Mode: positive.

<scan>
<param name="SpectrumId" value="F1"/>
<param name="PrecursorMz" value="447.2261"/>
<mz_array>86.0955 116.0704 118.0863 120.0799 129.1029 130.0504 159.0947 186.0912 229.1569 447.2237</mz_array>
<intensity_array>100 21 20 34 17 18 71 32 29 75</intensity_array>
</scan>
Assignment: Low-mass fragments fit 118.0863 C5H12NO2+, 116.0704 C5H10NO2+, 86.0955 C5H12N+. Possible markers: 86.0955 (leucine or isoleucine immonium). Observed at 195 s.

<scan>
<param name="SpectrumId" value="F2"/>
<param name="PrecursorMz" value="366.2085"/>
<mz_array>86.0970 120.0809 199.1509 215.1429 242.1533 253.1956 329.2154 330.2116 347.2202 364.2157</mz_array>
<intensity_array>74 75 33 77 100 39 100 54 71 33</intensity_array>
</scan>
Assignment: Low-mass fragments fit 120.0809 C8H10N+, 86.0970 C5H12N+. Possible markers: 120.0809 (phenylalanine immonium), 86.0970 (leucine or isoleucine immonium). Observed at 222 s.

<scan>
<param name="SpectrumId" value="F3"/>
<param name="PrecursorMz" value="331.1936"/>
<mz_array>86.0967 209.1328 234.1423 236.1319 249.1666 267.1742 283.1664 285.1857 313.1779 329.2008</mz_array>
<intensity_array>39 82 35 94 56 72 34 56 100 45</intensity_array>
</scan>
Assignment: Mass differences fit CH2O2 to 285.1857, CH2O2 + H2O to 267.1742. Low-mass fragments fit 86.0967 C5H12N+. Possible markers: 86.0967 (leucine or isoleucine immonium). Observed at 217 s.

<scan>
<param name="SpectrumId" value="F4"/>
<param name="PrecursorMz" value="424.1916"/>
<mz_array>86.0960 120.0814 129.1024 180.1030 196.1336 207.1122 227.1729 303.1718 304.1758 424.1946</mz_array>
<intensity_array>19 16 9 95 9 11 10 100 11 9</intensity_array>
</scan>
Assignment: Low-mass fragments fit 120.0814 C8H10N+, 86.0960 C5H12N+. Possible markers: 120.0814 (phenylalanine immonium), 86.0960 (leucine or isoleucine immonium). Observed at 199 s.

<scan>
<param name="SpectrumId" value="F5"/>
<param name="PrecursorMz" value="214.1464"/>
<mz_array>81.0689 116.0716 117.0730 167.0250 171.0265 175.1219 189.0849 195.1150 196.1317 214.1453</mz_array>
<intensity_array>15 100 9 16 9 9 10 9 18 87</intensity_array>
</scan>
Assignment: Ion C11H20NO3+, likely [M+H]+ of C11H19NO3; structure open. This scan alone may not settle the call. Observed at 222 s.
Fragment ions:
  81.0689: C6H9+ loss of C5H11NO3
  116.0716: C5H10NO2+ loss of C6H10O
  196.1317: C11H18NO2+ loss of H2O
  214.1453: precursor

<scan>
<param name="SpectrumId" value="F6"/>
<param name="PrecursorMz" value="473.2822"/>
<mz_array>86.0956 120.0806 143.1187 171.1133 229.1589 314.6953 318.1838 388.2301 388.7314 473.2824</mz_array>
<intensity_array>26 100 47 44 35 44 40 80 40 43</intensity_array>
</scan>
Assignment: Ion formula probably C22H41N4O5S+. The call may need more than this one scan. Observed at 191 s.
Fragment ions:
  86.0956: C5H12N+
  120.0806: C8H10N+
  143.1187: C7H15N2O+
  171.1133: C8H15N2O2+
  229.1589: C16H21O+
  318.1838: C14H28N3O3S+ loss of C8H13NO2
  473.2824: precursor

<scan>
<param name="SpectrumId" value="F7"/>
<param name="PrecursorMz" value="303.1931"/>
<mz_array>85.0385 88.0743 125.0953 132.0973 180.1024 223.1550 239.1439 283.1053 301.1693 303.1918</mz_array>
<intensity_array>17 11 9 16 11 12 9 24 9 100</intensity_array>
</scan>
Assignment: Low-mass fragments fit 88.0743 C4H10NO+, 85.0385 C3H5N2O+. Observed at 190 s.

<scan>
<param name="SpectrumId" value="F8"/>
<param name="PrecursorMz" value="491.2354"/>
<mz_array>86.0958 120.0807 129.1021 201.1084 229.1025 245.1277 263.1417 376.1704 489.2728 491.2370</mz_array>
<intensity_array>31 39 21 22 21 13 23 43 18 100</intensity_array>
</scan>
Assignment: Ion formula probably C24H35N4O5S+. This scan alone may not settle the call. Observed at 206 s.
Fragment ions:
  86.0958: C5H12N+
  120.0807: C8H10N+
  129.1021: C6H13N2O+
  245.1277: C14H17N2O2+
  376.1704: C19H26N3O3S+ loss of C5H9NO2
  491.2370: precursor

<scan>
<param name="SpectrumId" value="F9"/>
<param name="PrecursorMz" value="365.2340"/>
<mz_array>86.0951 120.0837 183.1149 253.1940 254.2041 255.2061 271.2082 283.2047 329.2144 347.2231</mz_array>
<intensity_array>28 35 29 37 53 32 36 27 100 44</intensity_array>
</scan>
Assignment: Mass differences fit H2O to 347.2231. Low-mass fragments fit 86.0951 C5H12N+. Possible markers: 86.0951 (leucine or isoleucine immonium). Observed at 224 s.

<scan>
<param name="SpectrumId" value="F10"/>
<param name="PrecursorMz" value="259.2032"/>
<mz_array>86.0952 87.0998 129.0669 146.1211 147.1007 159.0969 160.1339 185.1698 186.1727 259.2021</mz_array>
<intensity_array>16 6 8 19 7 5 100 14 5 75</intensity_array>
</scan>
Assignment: Ion C13H27N2O3+, likely [M+H]+ of C13H26N2O3; structure open. This scan alone may not settle the call. Observed at 190 s.
Fragment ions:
  86.0952: C5H12N+ loss of C8H15NO3
  129.0669: C5H9N2O2+ loss of C8H18O
  147.1007: C7H15O3+ loss of C6H12N2
  160.1339: C8H18NO2+ loss of C5H9NO
  259.2021: precursor
Candidates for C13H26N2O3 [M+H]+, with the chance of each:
  Leu-leu-ome, COC(=O)C(CC(C)C)NC(=O)C(N)CC(C)C, p=0.12
  CCC(C)C(NC(=O)C(N)CC(C)C)C(=O)OC (in silico), p=0.03
  none of these, p=0.85

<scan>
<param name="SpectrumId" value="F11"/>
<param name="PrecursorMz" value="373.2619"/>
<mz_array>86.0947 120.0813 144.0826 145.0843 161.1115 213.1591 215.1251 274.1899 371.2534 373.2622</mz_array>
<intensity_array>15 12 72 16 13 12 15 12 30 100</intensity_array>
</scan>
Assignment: The ion is C21H33N4O2+. This scan alone may not settle the call. Observed at 221 s.

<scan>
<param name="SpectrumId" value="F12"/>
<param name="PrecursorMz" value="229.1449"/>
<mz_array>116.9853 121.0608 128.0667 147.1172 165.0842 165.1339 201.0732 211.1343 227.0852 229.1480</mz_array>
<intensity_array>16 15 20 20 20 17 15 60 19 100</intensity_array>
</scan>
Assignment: Mass differences fit H2O to 211.1343. Observed at 206 s.

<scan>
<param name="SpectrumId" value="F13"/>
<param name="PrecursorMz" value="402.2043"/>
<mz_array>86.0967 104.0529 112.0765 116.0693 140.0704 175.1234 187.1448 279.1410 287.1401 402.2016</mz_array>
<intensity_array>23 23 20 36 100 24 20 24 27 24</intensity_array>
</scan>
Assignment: Ion C21H28N3O5+, likely [M+H]+ of C21H27N3O5; structure open. This scan alone may not settle the call. Observed at 202 s.
Fragment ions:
  86.0967: C5H12N+
  112.0765: C6H10NO+
  116.0693: C5H10NO2+
  140.0704: C7H10NO2+
  175.1234: C11H15N2+
  187.1448: C9H19N2O2+
  287.1401: C16H19N2O3+ loss of C5H9NO2

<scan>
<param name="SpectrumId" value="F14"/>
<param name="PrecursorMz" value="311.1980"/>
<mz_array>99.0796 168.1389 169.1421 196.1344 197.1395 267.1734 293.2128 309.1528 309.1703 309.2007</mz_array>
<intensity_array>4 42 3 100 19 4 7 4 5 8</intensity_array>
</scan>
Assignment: Ion C16H27N2O4+, likely [M+H]+ of C16H26N2O4; structure open. Observed at 217 s.
Fragment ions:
  168.1389: C10H18NO+ loss of C6H9NO3
  196.1344: C11H18NO2+ loss of C5H9NO2
Candidates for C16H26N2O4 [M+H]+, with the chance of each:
  CC(C)(C)CC(=O)N1CCCC1C(=O)N1CCC(C(=O)O)C1, p=0.13
  CCCCCC(=O)N1CCCC1C(=O)N1CCCC1C(=O)O (in silico), p=0.06
  none of these, p=0.81

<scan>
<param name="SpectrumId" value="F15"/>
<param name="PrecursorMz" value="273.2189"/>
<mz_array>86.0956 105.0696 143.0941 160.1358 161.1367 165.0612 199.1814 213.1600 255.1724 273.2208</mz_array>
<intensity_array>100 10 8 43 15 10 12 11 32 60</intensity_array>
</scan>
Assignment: Low-mass fragments fit 86.0956 C5H12N+. Possible markers: 86.0956 (leucine or isoleucine immonium). Observed at 213 s.

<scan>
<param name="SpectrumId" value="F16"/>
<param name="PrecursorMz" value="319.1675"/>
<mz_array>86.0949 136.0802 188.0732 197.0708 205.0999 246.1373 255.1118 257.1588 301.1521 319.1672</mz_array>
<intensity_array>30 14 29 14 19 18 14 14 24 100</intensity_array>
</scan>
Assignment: Ion formula probably C17H23N2O4+. This scan alone may not settle the call. Observed at 191 s.

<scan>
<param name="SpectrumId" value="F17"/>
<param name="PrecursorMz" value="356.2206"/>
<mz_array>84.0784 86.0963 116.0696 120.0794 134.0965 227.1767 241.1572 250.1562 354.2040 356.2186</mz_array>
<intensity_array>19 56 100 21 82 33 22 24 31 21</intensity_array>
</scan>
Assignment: Ion C17H30N3O5+, likely [M+H]+ of C17H29N3O5; structure open. This scan alone may not settle the call. Observed at 194 s.
Fragment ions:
  86.0963: C5H12N+
  116.0696: C5H10NO2+
  120.0794: C8H10N+
  134.0965: C9H12N+
  227.1767: C12H23N2O2+ loss of C5H7NO3
  250.1562: C13H20N3O2+ loss of C4H10O3
  356.2186: precursor

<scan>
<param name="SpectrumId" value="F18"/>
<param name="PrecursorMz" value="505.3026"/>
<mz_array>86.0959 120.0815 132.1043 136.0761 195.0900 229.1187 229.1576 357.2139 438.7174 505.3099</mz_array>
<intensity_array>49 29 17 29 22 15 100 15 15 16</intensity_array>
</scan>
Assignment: Ion C26H41N4O6+, likely [M+H]+ of C26H40N4O6; structure open. Observed at 190 s.
Fragment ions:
  86.0959: C5H12N+
  120.0815: C8H10N+
  136.0761: C8H10NO+
  195.0900: C13H11N2+
  229.1187: C10H17N2O4+
  229.1576: C16H21O+
  357.2139: C16H29N4O5+ loss of C10H12O

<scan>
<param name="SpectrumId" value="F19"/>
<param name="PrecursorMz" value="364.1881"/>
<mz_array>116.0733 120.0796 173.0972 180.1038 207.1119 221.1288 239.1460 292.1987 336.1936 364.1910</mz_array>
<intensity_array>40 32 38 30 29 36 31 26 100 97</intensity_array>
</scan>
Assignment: Mass differences fit CO to 336.1936. Observed at 217 s.

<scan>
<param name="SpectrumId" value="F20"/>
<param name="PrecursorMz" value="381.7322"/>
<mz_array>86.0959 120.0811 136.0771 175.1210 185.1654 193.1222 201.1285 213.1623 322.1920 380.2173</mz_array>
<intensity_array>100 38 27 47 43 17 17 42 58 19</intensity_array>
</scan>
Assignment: Low-mass fragments fit 120.0811 C8H10N+, 86.0959 C5H12N+. Possible markers: 120.0811 (phenylalanine immonium), 86.0959 (leucine or isoleucine immonium). Observed at 188 s.

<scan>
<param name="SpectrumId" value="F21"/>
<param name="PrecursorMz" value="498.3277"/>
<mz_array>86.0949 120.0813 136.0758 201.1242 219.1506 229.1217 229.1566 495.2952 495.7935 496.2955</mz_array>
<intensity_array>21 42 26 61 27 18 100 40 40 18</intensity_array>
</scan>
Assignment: Low-mass fragments fit 120.0813 C8H10N+, 86.0949 C5H12N+. Possible markers: 120.0813 (phenylalanine immonium), 86.0949 (leucine or isoleucine immonium). Observed at 202 s.

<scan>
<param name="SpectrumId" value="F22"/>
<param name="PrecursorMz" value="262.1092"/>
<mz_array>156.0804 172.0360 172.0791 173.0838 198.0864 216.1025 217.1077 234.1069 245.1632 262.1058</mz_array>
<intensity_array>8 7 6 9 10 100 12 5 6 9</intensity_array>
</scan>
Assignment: Ion C14H16NO4+, likely [M+H]+ of C14H15NO4; structure open. Observed at 217 s.
Fragment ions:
  156.0804: C11H10N+ loss of C3H6O4
  216.1025: C13H14NO2+ loss of CH2O2
  262.1058: precursor

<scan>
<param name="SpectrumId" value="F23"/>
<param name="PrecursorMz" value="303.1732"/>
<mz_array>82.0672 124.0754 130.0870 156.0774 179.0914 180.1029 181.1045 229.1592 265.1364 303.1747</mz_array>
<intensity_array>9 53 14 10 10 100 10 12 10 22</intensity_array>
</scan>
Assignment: Ion C17H23N2O3+, likely [M+H]+ of C17H22N2O3; structure open. This scan alone may not settle the call. Observed at 201 s.
Fragment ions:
  124.0754: C7H10NO+ loss of C10H13NO2
  130.0870: C6H12NO2+ loss of C11H11NO
  180.1029: C10H14NO2+ loss of C7H9NO
  229.1592: C16H21O+ loss of CH2N2O2

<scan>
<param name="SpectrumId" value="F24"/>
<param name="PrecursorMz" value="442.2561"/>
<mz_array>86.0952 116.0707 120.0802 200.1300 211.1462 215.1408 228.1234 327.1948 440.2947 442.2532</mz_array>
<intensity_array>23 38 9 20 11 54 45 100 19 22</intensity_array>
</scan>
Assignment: Tentatively COC(=O)CCC(=O)NC(CC(C)C)C(=O)NC(C(=O)N1CCCC1C(=O)O)C(C)C or a related isomer (C21H35N3O7, [M+H]+). Likely class: Carboxylic acids and derivatives. Observed at 205 s.
Fragment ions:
  86.0952: C5H12N+
  116.0707: C5H10NO2+
  120.0802: C8H10N+
  200.1300: C10H18NO3+
  215.1408: C10H19N2O3+
  228.1234: C11H18NO4+
  442.2532: precursor
Candidates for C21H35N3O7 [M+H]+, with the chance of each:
  COC(=O)CCC(=O)NC(CC(C)C)C(=O)NC(C(=O)N1CCCC1C(=O)O)C(C)C, p=0.11
  CC(C)CC(NC(=O)CCCC(=O)O)C(=O)NC(C(=O)N1CCCC1C(=O)O)C(C)C (in silico), p=0.03
  none of these, p=0.86

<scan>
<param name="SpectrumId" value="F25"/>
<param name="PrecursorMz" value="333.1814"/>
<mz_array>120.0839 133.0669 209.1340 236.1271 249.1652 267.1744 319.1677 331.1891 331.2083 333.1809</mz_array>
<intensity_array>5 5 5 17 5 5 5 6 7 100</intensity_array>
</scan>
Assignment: Ion formula probably C16H26N2NaO4+. This scan alone may not settle the call. Observed at 218 s.

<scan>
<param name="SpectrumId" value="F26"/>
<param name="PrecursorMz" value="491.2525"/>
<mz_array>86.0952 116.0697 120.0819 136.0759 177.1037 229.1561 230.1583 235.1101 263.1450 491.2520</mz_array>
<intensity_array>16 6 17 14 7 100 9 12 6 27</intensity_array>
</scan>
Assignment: Ion C24H35N4O7+, likely [M+H]+ of C24H34N4O7; structure open. Observed at 198 s.
Fragment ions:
  86.0952: C5H12N+
  116.0697: C5H10NO2+
  120.0819: C8H10N+
  136.0759: C8H10NO+
  177.1037: C10H13N2O+
  229.1561: C11H21N2O3+
  263.1450: C19H19O+
  491.2520: precursor

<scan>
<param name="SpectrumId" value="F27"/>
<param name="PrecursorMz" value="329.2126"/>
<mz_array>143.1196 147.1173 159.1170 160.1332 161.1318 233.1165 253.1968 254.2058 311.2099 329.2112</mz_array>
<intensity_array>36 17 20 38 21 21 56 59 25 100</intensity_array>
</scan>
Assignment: Ion formula probably C21H29O3+. Observed at 223 s.

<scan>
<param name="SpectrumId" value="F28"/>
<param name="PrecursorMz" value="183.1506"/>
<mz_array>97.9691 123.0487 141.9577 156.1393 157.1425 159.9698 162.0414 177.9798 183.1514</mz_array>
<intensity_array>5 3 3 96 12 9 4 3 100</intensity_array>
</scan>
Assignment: Candidate ion formulas, none certain: C10H19N2O+, score 0.18. Mass differences fit HCN to 156.1393. Observed at 210 s.

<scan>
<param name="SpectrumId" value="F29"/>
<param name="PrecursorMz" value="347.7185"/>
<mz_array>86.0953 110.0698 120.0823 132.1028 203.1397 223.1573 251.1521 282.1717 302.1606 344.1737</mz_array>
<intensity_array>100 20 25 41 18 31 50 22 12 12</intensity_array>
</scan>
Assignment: Low-mass fragments fit 86.0953 C5H12N+. Possible markers: 86.0953 (leucine or isoleucine immonium). Observed at 193 s.

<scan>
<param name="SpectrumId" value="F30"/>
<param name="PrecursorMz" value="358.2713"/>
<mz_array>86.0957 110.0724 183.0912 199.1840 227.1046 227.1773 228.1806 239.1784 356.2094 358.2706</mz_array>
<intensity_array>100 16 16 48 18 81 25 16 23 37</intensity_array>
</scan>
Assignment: Ion C18H36N3O4+, likely [M+H]+ of C18H35N3O4; structure open. This scan alone may not settle the call. Observed at 200 s.
Fragment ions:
  86.0957: C5H12N+
  183.0912: C12H11N2+ loss of C6H25NO4
  227.1773: C12H23N2O2+ loss of C6H13NO2
  358.2706: precursor

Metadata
Organism: Mus musculus
MS platform: maXis
Study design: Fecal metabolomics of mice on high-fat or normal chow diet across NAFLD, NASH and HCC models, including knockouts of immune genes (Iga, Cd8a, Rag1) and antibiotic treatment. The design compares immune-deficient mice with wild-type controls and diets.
Antibiotics: none
Treatment: high-fat diet
Genotype: Iga knockout
Strain: C57Bl/6
Health: obese no IgA
Time: 11 months
Extract: ethanol-water (9:1)
Method: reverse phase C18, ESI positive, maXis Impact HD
Material: feces
Title: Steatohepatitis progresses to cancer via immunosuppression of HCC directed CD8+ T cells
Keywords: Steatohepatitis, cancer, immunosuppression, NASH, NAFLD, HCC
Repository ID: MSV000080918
